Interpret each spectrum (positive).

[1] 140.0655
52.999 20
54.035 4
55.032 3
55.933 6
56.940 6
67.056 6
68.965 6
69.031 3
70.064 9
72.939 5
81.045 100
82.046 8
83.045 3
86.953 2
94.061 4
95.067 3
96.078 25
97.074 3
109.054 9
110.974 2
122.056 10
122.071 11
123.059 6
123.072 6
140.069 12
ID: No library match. Formula: undetermined. Fragments with one fitting formula: 70.064 C4H8N+. RT 21 s.

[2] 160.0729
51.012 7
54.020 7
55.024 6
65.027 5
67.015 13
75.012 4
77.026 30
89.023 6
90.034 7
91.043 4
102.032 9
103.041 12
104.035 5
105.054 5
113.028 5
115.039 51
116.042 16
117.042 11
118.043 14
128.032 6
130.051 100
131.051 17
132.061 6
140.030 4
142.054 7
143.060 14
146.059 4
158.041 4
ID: Best ion formula, uncertain: C8H11NNaO+. This ion alone may not settle the call. Much of the strong signal is not assigned to this ion. RT 31 s.

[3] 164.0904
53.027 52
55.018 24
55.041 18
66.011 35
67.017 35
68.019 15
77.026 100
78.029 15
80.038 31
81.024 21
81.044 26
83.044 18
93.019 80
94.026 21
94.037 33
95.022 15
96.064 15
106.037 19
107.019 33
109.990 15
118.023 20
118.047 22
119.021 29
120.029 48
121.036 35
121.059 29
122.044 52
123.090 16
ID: Best ion formula, uncertain: C6H14NO4+. Confidence 0.66. RT 31 s.
Peaks:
- m/z 122.044 C3H8NO4+
- m/z 120.029 C3H6NO4+
- m/z 93.019 C2H5O4+
- m/z 67.017 C4H3O+
- m/z 55.018 C3H3O+

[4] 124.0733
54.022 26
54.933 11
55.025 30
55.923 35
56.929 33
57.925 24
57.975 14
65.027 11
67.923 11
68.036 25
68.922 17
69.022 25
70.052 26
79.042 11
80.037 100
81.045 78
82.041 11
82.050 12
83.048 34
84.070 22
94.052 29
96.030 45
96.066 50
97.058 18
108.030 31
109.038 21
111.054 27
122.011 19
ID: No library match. Formula: undetermined. Fragments with one fitting formula: 81.045 C4H5N2+. RT 34 s.

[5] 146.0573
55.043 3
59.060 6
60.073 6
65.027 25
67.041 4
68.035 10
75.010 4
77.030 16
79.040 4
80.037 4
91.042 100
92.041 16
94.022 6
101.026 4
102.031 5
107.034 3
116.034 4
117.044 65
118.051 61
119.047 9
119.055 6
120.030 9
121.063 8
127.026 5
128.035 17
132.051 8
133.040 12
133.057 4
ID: Best ion formula, uncertain: C7H9NNaO+. This ion alone may not settle the call. RT 40 s.

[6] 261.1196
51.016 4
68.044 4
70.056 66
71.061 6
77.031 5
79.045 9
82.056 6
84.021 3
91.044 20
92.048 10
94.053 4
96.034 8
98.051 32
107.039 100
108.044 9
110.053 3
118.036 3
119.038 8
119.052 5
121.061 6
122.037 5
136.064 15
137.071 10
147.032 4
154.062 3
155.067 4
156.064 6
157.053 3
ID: The ion is C14H17N2O3+. This scan alone may not settle the call. Much of the strong signal is not assigned to this ion. RT 58 s.

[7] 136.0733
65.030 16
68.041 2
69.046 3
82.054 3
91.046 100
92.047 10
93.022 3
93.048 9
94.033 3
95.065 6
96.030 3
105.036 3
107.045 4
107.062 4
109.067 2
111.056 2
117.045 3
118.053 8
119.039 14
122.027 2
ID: The ion is C6H11NNaO+. This ion alone may not settle the call. Much of the strong signal is not assigned to this ion. RT 59 s.

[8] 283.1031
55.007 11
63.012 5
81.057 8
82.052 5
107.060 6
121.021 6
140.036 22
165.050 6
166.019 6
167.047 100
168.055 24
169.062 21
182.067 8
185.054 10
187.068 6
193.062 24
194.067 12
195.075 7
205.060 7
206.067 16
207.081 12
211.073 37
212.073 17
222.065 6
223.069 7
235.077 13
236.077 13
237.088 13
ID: [M+Na]+ of C14H16N2O3; best candidate, uncertain: cyclo(Phe-4-Hyp), O=C1C(Cc2ccccc2)N=C(O)C2CC(O)CN12. This ion alone may not settle the call. Confidence 0.57. RT 60 s.
Peaks:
- m/z 169.062 C10H10NaO+
- m/z 107.060 C6H7N2+

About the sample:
Organism: Antarctic bacteria
Instrument: Agilent QTOF
Study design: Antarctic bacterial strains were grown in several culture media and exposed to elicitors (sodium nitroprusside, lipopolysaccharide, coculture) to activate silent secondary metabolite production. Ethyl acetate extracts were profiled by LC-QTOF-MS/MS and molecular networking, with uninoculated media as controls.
Medium: IMA
Treatment: untreated control
Data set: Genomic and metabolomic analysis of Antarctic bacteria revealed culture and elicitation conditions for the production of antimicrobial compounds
